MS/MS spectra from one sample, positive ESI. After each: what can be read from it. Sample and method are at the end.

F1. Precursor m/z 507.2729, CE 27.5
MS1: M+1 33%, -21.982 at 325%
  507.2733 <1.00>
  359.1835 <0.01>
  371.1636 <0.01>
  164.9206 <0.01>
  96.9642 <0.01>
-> Ion formula C29H40NaO6+; adduct and structure open. Another ion of the same compound would help confirm this. Retention time: 188 s.

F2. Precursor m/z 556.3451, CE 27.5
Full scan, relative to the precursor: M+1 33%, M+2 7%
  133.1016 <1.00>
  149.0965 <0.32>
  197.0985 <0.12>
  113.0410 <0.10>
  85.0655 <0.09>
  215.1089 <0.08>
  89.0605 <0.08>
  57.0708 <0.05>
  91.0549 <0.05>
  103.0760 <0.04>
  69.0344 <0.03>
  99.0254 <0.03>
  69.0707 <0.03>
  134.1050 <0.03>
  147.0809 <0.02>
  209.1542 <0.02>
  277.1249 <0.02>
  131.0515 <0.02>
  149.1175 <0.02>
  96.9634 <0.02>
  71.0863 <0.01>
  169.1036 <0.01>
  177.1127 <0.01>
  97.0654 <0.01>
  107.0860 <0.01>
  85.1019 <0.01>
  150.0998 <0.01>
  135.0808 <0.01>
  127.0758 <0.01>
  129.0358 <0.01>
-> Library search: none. Formula: undetermined. By mass alone: 149.0965 C10H13O+, 133.1016 C10H13+, 89.0605 C4H9O2+, 85.0655 C5H9O+. Retention time: 188 s.

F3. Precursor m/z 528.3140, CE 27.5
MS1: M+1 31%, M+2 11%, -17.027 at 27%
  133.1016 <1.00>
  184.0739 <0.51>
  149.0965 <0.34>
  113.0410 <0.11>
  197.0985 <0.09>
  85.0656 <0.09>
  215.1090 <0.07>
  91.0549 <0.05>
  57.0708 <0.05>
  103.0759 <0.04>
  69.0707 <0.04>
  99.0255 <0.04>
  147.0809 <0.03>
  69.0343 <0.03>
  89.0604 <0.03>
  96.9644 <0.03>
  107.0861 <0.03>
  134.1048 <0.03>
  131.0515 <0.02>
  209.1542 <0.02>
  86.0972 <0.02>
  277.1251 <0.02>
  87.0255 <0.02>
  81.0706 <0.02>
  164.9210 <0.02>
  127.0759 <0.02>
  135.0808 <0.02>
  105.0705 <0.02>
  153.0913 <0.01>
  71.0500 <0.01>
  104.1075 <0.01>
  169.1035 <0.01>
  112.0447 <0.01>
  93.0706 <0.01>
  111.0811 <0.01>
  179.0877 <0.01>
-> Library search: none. Formula: undetermined. By mass alone: 149.0965 C10H13O+, 133.1016 C10H13+, 91.0549 C7H7+, 85.0656 C5H9O+. Retention time: 189 s.

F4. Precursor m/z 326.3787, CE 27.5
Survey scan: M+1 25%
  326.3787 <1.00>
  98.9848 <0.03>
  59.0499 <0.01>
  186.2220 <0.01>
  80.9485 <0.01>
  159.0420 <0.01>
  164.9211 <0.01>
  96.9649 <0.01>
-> Ion formula probably C22H48N+. Retention time: 189 s.

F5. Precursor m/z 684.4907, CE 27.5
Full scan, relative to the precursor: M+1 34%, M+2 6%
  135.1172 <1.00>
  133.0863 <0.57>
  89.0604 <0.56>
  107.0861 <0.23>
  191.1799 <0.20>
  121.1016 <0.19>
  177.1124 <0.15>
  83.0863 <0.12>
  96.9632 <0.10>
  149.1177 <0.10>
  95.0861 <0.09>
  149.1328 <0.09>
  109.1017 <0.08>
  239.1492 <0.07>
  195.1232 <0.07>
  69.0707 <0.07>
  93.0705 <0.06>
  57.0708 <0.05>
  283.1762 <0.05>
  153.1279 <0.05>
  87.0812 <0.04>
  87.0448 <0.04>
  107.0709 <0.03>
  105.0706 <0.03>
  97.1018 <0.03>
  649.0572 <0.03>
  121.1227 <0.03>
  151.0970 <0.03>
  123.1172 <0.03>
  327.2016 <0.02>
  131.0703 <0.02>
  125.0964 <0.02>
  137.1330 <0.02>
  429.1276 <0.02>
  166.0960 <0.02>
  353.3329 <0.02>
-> Likely formula C34H66O12 ([M+NH4]+, ion C34H70NO12+). Retention time: 189 s.
Peaks:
283.1762: C12H27O7+
239.1492: C10H23O6+
195.1232: C8H19O5+
191.1799: C14H23+
177.1124: C8H17O4+
153.1279: C10H17O+
149.1328: C11H17+
149.1177: C7H17O3+
135.1172: C10H15+
133.0863: C6H13O3+
121.1016: C9H13+
109.1017: C8H13+
107.0861: C8H11+
95.0861: C7H11+
93.0705: C7H9+
89.0604: C4H9O2+
83.0863: C6H11+
69.0707: C5H9+
57.0708: C4H9+
Possible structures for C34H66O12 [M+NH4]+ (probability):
35% CC(C)CC(C)(C#CC(C)(CC(C)C)OCCOCCOCCOCCOCCO)OCCOCCOCCOCCOCCO
65% something else

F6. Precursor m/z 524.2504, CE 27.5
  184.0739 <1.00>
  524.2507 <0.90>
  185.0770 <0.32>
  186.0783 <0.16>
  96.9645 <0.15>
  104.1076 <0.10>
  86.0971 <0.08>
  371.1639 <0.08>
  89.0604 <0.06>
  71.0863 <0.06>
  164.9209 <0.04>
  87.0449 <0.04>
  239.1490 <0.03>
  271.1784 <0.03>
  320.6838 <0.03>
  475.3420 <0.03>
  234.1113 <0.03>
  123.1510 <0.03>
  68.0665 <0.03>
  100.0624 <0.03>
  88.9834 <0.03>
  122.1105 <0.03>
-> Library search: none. Formula: undetermined. By mass alone: 104.1076 C5H14NO+, 89.0604 C4H9O2+, 86.0971 C5H12N+. Retention time: 189 s.

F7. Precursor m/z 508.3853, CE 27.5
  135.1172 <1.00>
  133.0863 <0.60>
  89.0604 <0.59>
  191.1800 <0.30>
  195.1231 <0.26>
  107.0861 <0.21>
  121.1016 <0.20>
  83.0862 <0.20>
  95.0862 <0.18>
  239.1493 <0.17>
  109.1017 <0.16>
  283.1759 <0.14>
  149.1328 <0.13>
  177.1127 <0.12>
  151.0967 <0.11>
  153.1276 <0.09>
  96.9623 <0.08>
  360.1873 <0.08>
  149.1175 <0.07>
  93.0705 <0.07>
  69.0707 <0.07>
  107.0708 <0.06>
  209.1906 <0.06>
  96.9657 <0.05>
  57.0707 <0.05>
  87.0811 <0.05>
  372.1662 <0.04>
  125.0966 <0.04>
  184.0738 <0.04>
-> Likely formula C26H50O8 ([M+NH4]+, ion C26H54NO8+). The spectrum may be mixed. Retention time: 191 s.
Peaks:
283.1759: C12H27O7+
239.1493: C10H23O6+
209.1906: C14H25O+
195.1231: C8H19O5+
191.1800: C14H23+
177.1127: C8H17O4+
153.1276: C10H17O+
151.0967: C6H15O4+
149.1328: C11H17+
149.1175: C7H17O3+
135.1172: C10H15+
133.0863: C6H13O3+
121.1016: C9H13+
109.1017: C8H13+
107.0861: C8H11+
107.0708: C4H11O3+
95.0862: C7H11+
93.0705: C7H9+
89.0604: C4H9O2+
87.0811: C5H11O+
83.0862: C6H11+
69.0707: C5H9+
57.0707: C4H9+

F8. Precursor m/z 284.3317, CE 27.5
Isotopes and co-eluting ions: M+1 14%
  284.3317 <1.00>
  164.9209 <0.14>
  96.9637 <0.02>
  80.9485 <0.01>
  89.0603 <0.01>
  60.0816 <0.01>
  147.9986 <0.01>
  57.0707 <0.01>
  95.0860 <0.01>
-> Ion formula probably C19H42N+. The call may need more than this one scan. Retention time: 191 s.

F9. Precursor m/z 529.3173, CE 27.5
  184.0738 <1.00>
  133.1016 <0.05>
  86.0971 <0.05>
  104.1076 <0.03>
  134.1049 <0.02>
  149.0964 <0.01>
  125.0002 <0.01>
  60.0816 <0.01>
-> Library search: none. Tentative formulas, best first: C25H46N4O6P+, score 0.27. By mass alone: 133.1016 C10H13+. The spectrum may be mixed. Retention time: 191 s.

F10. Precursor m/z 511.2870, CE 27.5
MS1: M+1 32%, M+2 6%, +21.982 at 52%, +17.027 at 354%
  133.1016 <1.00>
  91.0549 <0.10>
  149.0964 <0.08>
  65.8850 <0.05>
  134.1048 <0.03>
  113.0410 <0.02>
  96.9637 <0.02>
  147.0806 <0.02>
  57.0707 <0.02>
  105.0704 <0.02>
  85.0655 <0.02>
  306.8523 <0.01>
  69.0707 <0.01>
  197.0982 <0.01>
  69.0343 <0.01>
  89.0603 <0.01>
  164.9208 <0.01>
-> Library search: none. Tentative formulas, best first: C22H43N2O11+, score 0.44. By mass alone: 149.0964 C10H13O+, 133.1016 C10H13+, 91.0549 C7H7+. Retention time: 192 s.

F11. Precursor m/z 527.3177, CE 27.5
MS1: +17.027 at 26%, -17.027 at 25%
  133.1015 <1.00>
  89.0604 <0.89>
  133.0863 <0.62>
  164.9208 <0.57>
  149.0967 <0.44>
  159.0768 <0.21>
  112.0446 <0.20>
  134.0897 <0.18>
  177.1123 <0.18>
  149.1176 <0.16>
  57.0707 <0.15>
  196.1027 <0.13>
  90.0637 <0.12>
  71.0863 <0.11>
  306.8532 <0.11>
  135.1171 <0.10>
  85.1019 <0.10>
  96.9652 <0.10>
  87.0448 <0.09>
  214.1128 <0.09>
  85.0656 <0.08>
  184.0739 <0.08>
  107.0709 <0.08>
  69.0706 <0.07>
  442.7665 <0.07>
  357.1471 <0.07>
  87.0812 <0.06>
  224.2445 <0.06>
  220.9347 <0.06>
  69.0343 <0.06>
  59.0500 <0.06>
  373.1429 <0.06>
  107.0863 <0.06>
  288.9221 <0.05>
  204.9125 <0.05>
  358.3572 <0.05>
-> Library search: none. Formula: undetermined. By mass alone: 159.0768 C6H11N2O3+, 149.1176 C7H17O3+, 149.0967 C10H13O+, 135.1171 C10H15+, 133.1015 C10H13+, 133.0863 C6H13O3+, 107.0863 C8H11+, 107.0709 C4H11O3+, 89.0604 C4H9O2+, 87.0812 C5H11O+, 87.0448 C4H7O2+, 85.1019 C6H13+, 85.0656 C5H9O+, 69.0706 C5H9+. Retention time: 192 s.

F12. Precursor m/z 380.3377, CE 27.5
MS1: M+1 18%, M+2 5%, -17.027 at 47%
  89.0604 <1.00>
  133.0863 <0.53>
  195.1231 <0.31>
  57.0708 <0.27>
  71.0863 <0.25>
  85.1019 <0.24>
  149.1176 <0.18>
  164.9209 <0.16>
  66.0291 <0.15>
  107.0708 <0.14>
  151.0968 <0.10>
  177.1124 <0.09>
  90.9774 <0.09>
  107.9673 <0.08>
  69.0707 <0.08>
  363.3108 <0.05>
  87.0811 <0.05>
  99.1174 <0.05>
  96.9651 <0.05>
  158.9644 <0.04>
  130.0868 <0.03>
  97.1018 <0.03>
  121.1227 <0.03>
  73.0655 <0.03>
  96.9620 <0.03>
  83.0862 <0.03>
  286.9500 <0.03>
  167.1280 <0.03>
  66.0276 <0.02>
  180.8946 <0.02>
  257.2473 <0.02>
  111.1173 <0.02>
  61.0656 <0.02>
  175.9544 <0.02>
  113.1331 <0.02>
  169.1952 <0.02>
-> Likely 3,6,9,12-Tetraoxatetracosan-1-ol, CCCCCCCCCCCCOCCOCCOCCOCCO or a close isomer (C20H42O5, [M+NH4]+). Likely class: Organooxygen compounds. Retention time: 193 s.
Peaks:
363.3108: C20H43O5+ (loss of NH3)
195.1231: C8H19O5+ (loss of C12H27N)
151.0968: C6H15O4+
149.1176: C7H17O3+
107.0708: C4H11O3+
99.1174: C7H15+
87.0811: C5H11O+
85.1019: C6H13+
71.0863: C5H11+
69.0707: C5H9+
57.0708: C4H9+
Possible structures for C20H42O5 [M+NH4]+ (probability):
78% 3,6,9,12-Tetraoxatetracosan-1-ol, CCCCCCCCCCCCOCCOCCOCCOCCO
5% 2-[2-[2-[2-(5-methylundecoxy)ethoxy]ethoxy]ethoxy]ethanol, CCCCCCC(C)CCCCOCCOCCOCCOCCO
17% something else

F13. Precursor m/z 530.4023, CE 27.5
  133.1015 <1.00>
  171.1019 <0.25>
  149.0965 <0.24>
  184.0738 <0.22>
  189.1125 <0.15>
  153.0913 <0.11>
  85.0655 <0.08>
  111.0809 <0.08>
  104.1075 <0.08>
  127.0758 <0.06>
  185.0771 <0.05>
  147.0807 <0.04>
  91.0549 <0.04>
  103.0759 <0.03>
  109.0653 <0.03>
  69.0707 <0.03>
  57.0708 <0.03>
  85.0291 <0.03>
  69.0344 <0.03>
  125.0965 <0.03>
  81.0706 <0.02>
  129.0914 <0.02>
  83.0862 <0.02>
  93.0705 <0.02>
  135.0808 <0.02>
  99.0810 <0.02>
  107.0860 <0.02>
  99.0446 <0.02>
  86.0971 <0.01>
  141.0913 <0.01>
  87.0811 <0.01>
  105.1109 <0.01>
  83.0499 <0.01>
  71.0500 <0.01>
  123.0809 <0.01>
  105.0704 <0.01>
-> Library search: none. Formula: undetermined. By mass alone: 171.1019 C9H15O3+, 149.0965 C10H13O+, 133.1015 C10H13+, 127.0758 C7H11O2+, 111.0809 C7H11O+, 104.1075 C5H14NO+, 85.0655 C5H9O+. The spectrum may be mixed. Retention time: 194 s.

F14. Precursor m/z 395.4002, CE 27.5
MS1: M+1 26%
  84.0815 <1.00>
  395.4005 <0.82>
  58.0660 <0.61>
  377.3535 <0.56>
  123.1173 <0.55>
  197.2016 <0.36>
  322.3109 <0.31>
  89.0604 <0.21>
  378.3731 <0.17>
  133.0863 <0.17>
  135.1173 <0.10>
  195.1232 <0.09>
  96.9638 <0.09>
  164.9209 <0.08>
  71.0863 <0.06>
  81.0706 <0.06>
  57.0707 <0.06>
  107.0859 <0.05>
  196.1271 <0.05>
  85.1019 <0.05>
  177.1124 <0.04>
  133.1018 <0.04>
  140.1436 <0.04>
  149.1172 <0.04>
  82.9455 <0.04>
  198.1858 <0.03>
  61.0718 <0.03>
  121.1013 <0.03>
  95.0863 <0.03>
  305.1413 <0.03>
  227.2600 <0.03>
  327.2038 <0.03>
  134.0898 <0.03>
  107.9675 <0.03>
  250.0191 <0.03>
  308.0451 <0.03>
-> Tentatively N-(2,2,6,6-tetramethylpiperidin-4-yl)hexadecanamide, CCCCCCCCCCCCCCCC(=O)NC1CC(C)(C)NC(C)(C)C1 or a related isomer (C25H50N2O, [M+H]+). Retention time: 194 s.
Peaks:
395.4005: precursor
378.3731: C25H48NO+ (loss of NH3)
322.3109: C21H40NO+ (loss of C4H11N)
197.2016: C12H25N2+ (loss of C13H26O)
135.1173: C10H15+
133.1018: C10H13+
123.1173: C9H15+
107.0859: C8H11+
85.1019: C6H13+
84.0815: C5H10N+
81.0706: C6H9+
71.0863: C5H11+
58.0660: C3H8N+
57.0707: C4H9+
Possible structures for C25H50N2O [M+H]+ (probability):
63% N-(2,2,6,6-tetramethylpiperidin-4-yl)hexadecanamide, CCCCCCCCCCCCCCCC(=O)NC1CC(C)(C)NC(C)(C)C1
3% CCC(C)(CC)CC(C)(C(=O)NC1CC(C)(C)NC(C)(C)C1)C(C)(CC)CC
34% something else

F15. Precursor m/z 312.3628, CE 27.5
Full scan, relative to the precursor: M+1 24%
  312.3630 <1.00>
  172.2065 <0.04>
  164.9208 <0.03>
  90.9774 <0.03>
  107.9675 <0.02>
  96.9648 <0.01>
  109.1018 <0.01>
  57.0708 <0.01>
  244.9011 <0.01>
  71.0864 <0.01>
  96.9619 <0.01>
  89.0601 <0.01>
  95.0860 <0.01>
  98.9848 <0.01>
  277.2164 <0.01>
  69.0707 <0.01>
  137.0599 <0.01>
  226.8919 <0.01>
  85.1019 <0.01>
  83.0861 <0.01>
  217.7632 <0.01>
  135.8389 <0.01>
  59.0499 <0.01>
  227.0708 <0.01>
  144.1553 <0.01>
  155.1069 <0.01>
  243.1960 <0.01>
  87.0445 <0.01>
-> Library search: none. Formula: undetermined. By mass alone: 172.2065 C11H26N+, 109.1018 C8H13+, 95.0860 C7H11+, 89.0601 C4H9O2+, 87.0445 C4H7O2+, 85.1019 C6H13+, 83.0861 C6H11+. Retention time: 194 s.

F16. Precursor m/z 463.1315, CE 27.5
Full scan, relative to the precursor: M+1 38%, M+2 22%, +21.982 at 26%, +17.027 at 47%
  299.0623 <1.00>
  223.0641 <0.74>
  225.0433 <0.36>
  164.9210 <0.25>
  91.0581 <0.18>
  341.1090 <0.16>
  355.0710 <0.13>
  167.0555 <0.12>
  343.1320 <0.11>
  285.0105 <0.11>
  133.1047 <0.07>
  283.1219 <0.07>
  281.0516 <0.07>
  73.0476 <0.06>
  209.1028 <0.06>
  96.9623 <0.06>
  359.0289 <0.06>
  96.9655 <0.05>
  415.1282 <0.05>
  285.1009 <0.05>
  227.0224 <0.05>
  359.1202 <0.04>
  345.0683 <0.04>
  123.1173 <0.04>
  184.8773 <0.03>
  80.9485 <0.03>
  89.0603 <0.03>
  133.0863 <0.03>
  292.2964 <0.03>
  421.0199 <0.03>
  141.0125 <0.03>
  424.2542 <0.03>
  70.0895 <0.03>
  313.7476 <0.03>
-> Ion formula probably C23H22F3N2O3S+. Retention time: 194 s.
Peaks:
415.1282: C22H18F3N2O3+ (loss of CH4S)
345.0683: C18H12F3N2S+ (loss of C5H10O3)
343.1320: C21H18F3O+ (loss of C2H4N2O2S)
341.1090: C22H14FN2O+ (loss of CH8F2O2S)
299.0623: C16H13NO3S+•
133.1047: C7H17S+
91.0581: C4H11S+

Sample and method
Sample origin: Homo sapiens
Acquired on: Thermo Q Exactive Orbitrap
This injection: material: adipose tissue; extract: acetonitrile phase (polar lipids); clinical group: healthy; sample source: Gluteal WAT; chromatography: Reversed phase; Thermo Accucore C18 (150 x 2.1mm,2.6um)
Dataset: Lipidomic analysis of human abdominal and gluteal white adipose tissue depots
